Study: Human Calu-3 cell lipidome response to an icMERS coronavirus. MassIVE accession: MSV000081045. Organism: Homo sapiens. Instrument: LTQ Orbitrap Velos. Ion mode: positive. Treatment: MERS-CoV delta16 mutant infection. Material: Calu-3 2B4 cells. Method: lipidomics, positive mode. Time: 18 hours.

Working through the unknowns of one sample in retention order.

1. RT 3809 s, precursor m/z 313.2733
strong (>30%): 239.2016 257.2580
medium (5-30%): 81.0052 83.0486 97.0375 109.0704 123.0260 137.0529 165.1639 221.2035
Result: Tentative composition C19H37O3+.

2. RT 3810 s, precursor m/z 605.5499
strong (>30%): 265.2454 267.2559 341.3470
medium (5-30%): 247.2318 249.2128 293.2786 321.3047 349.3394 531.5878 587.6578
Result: Tentative composition C39H73O4+. A better scan would help confirm this.

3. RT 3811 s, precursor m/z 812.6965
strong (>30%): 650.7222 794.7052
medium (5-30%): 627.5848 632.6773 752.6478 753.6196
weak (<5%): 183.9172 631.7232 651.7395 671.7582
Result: Ion formula C48H94NO8+; adduct and structure open. A better scan would help confirm this.

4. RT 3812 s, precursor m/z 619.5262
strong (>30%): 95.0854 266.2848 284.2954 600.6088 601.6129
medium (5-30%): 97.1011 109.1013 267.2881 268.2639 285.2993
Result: Tentative composition C37H72NaO5+.

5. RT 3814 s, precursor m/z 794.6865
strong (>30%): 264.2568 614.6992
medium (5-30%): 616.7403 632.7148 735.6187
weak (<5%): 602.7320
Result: Ion formula C48H92NO7+; adduct and structure open. A better scan would help confirm this.

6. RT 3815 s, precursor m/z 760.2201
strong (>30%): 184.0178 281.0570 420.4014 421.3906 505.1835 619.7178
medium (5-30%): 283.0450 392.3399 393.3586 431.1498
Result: Reads as siloxane background ion. A better scan would help confirm this.

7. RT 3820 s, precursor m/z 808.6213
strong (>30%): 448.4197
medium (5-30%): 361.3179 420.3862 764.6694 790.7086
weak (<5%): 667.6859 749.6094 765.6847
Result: Ion formula C47H87NO7P+; adduct and structure open. Class: Glycerophospholipids. A better scan would help confirm this.

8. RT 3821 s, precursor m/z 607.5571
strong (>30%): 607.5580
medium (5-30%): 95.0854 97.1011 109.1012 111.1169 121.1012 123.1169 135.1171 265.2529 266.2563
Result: Fragments with one fitting formula: 135.1171 C10H15+, 123.1169 C9H15+, 121.1012 C9H13+, 111.1169 C8H15+, 109.1012 C8H13+, 97.1011 C7H13+, 95.0854 C7H11+. Candidate ion formulas, none certain: C41H71N2O+ (62% of fragment height).
